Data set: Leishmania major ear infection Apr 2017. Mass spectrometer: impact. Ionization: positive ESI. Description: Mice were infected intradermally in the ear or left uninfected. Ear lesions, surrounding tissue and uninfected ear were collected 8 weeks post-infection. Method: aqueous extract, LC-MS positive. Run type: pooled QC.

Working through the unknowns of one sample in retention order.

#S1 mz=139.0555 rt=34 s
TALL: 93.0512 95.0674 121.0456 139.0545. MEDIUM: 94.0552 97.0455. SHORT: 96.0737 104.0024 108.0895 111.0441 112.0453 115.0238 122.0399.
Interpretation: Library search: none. Formula: undetermined. Losses from the precursor: H2O to 121.0456, CO2 to 95.0674, CH2O2 to 93.0512.

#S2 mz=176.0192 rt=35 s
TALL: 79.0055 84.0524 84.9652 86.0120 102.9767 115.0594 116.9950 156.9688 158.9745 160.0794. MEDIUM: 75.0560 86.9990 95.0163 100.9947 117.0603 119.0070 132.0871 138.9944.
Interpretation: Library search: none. Formula: undetermined.

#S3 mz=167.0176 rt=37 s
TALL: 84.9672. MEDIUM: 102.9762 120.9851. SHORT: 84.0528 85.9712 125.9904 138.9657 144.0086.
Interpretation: Likely inorganic or metal-containing ion. Estimated probability 0.80.
